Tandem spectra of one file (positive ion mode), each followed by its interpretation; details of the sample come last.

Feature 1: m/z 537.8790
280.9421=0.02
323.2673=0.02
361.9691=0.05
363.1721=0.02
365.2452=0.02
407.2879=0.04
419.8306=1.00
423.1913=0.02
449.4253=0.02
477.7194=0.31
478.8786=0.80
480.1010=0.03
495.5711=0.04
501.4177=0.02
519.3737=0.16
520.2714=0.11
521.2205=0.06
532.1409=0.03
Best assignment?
Reads as inorganic or metal-containing ion. (p = 0.80). Retention time: 16.3 min.

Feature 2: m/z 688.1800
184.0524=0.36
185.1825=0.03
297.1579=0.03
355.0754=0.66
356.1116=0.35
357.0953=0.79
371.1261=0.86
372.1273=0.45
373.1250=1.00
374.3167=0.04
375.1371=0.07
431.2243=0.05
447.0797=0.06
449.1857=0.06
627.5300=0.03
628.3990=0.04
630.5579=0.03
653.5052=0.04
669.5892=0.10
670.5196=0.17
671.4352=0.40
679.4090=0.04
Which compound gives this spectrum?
Reads as siloxane background ion. A better scan would help confirm this. (p = 0.93). Retention time: 16.3 min.

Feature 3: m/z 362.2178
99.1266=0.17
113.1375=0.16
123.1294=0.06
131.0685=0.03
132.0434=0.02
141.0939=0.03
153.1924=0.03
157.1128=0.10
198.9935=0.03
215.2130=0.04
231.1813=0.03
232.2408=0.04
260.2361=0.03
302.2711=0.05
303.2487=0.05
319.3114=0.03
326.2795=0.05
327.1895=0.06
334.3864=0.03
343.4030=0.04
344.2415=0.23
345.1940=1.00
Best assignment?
Ion formula C17H32NO7+; adduct and structure open. A better scan would help confirm this. Retention time: 16.3 min.

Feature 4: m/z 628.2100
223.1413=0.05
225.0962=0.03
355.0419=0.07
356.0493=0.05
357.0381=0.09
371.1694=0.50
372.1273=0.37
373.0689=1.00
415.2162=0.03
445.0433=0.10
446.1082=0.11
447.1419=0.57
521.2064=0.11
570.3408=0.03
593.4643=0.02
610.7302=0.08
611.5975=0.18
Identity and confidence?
Reads as siloxane background ion. A better scan would help confirm this. (p = 0.76). Retention time: 16.4 min.

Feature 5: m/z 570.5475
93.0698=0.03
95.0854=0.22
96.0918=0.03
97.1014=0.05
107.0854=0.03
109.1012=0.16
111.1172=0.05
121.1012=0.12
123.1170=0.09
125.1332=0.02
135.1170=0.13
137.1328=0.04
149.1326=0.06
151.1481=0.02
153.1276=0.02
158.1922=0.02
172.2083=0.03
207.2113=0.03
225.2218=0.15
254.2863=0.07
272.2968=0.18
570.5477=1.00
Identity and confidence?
Low-mass fragments fit 153.1276 C10H17O+, 151.1481 C11H19+, 149.1326 C11H17+, 137.1328 C10H17+, 135.1170 C10H15+, 125.1332 C9H17+, 123.1170 C9H15+, 121.1012 C9H13+, 111.1172 C8H15+, 109.1012 C8H13+, 107.0854 C8H11+, 97.1014 C7H13+, 95.0854 C7H11+, 93.0698 C7H9+. Retention time: 16.2 min.

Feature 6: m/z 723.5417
146.9821=0.14 <C2H5NaO4P+>
500.4834=0.03
518.4941=0.03
540.4761=1.00
541.4785=0.11
664.4688=0.31 <C36H68NNaO6P+ (loss of C3H9N)>
665.4725=0.04
723.5433=0.02 <C39H77N2NaO6P+ precursor>
Annotation?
Tentatively the lipid SM 34:2;O2 (C39H77N2O6P, [M+Na]+). (p = 0.54). Retention time: 16.4 min.

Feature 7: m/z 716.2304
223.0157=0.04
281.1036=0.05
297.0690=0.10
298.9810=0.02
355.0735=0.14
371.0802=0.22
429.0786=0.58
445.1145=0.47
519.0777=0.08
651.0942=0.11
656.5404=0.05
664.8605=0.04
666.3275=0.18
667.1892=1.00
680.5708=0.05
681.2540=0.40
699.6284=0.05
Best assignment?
Reads as siloxane background ion. A better scan would help confirm this. (p = 0.93). Retention time: 15.3 min.

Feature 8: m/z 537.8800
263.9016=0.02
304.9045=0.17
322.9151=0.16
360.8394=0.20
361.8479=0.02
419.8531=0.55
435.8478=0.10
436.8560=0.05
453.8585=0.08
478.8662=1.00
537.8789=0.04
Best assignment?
Reads as inorganic or metal-containing ion. (p = 0.80). Retention time: 15.5 min.

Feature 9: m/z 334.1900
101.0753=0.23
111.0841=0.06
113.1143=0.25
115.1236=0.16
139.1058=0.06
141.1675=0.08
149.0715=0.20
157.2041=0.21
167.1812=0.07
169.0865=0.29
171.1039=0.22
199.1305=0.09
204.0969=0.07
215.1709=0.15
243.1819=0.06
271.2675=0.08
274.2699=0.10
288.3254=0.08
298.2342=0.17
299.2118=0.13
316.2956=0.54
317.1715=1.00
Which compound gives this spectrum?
Low-mass fragments fit 169.0865 C9H13O3+, 115.1236 C6H15N2+. Retention time: 15.4 min.

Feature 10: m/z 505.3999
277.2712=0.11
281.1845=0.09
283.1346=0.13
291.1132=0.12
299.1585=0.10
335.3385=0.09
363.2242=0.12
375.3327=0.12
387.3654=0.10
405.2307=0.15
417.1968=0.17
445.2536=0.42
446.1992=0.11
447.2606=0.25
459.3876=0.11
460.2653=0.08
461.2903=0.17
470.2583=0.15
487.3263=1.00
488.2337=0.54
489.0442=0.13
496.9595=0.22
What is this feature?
Ion formula probably C30H53N2O4+. A better scan would help confirm this. Retention time: 15.4 min.

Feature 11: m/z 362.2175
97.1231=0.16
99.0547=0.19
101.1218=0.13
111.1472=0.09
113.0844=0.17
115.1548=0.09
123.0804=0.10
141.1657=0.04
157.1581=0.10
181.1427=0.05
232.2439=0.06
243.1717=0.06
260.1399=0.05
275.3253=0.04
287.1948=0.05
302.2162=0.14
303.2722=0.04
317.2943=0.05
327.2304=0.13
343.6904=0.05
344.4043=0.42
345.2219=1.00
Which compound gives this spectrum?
Ion formula C17H32NO7+; adduct and structure open. A better scan would help confirm this. Retention time: 15.7 min.

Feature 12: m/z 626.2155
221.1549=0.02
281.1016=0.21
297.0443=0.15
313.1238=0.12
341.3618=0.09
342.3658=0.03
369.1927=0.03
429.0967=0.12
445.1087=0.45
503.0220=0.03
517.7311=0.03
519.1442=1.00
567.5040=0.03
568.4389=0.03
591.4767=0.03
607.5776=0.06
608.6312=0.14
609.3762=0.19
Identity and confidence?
Reads as siloxane background ion. A better scan would help confirm this. (p = 0.93). Retention time: 16.1 min.

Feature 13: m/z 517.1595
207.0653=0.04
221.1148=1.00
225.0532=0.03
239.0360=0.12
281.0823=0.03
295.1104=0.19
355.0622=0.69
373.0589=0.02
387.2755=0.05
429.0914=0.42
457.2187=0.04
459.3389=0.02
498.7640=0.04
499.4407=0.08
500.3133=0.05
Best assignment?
Reads as siloxane background ion. A better scan would help confirm this. (p = 0.93). Retention time: 15.7 min.

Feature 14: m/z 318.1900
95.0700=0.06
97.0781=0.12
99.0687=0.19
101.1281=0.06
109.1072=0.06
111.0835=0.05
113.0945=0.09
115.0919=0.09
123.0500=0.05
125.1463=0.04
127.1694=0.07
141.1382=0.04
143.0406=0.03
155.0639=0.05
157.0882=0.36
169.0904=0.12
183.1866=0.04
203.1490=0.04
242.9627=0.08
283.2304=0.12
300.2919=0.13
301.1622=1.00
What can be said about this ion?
Ion formula C15H28NO6+; adduct and structure open. A better scan would help confirm this. Retention time: 15.6 min.

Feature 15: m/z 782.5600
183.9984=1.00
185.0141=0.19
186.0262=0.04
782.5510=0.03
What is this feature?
Ion formula probably C44H79NO8P+. The selected precursor is its M+2 isotope peak. Retention time: 16.2 min.

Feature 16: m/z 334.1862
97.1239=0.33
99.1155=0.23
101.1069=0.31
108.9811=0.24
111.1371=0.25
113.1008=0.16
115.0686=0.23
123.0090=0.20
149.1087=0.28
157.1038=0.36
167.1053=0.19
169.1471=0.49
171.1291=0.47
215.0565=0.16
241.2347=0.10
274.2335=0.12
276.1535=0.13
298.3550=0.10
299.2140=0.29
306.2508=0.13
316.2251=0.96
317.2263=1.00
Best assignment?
Low-mass fragments fit 101.1069 C5H13N2+. Retention time: 15.7 min.

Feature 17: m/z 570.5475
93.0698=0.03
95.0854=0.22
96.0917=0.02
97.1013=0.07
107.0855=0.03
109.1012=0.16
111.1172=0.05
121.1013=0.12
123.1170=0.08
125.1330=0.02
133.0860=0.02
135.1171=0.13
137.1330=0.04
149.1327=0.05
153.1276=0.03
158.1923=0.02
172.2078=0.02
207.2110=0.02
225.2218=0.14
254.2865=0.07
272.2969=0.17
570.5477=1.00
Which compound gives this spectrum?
Low-mass fragments fit 153.1276 C10H17O+, 149.1327 C11H17+, 137.1330 C10H17+, 135.1171 C10H15+, 133.0860 C6H13O3+, 125.1330 C9H17+, 123.1170 C9H15+, 121.1013 C9H13+, 111.1172 C8H15+, 109.1012 C8H13+, 107.0855 C8H11+, 97.1013 C7H13+, 95.0854 C7H11+, 93.0698 C7H9+. Retention time: 15.6 min.

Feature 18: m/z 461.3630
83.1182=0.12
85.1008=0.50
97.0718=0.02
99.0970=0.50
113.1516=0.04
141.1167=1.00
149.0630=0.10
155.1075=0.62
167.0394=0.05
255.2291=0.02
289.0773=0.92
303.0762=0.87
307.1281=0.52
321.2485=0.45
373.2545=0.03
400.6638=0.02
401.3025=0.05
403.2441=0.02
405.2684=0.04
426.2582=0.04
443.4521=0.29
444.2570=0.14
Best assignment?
Ion formula probably C29H49O4+. A better scan would help confirm this. Some main peaks are unassigned, so the spectrum may be mixed. Retention time: 16.3 min.

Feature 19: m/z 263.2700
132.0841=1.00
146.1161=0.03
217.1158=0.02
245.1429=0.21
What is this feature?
Ion formula probably C14H35N2O2+. A better scan would help confirm this. Some main peaks are unassigned, so the spectrum may be mixed. Retention time: 15.7 min.

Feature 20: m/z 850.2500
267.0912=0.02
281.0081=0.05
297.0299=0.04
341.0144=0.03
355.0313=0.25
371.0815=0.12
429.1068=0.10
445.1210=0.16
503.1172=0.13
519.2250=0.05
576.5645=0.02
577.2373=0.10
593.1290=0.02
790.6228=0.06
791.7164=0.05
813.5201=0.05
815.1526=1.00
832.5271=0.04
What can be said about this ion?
Reads as siloxane background ion. A better scan would help confirm this. (p = 0.93). Retention time: 16.0 min.

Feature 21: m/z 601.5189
93.0698=0.12 <C7H9+>
95.0854=0.45 <C7H11+>
97.1011=0.15 <C7H13+>
107.0855=0.11 <C8H11+>
109.1012=0.32 <C8H13+>
111.1168=0.08 <C8H15+>
121.1013=0.26 <C9H13+>
123.1170=0.20 <C9H15+>
133.1013=0.08 <C10H13+>
135.1171=0.25 <C10H15+>
137.1328=0.09 <C10H17+>
147.1172=0.06 <C11H15+>
149.1327=0.13 <C11H17+>
151.1483=0.06 <C11H19+>
153.1276=0.05 <C10H17O+>
161.1327=0.06 <C12H17+>
163.1484=0.09 <C12H19+>
175.1484=0.06 <C13H19+>
247.2423=0.09 <C18H31+>
263.2375=0.16 <C18H31O+>
265.2531=0.20 <C18H33O+>
601.5192=1.00 <C39H69O4+ precursor>
Which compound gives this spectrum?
Likely formula C39H70O5 ([M+H-H2O]+, ion C39H69O4+). (p = 0.84). Retention time: 15.4 min.

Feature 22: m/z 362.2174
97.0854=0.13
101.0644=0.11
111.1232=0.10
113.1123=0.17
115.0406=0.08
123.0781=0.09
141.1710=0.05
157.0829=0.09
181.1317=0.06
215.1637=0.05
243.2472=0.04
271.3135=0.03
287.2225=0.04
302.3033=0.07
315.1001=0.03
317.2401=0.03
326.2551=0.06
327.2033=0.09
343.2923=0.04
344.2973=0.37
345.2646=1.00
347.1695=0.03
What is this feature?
Ion formula C17H32NO7+; adduct and structure open. A better scan would help confirm this. Retention time: 15.3 min.

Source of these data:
Source: Homo sapiens
Mass spectrometer: LTQ Velos ETD
Run details: material: blood plasma; clinical group: undiagnosed disease network participant (proband or relative); method: LC-MS/MS lipidomics, positive mode
Study: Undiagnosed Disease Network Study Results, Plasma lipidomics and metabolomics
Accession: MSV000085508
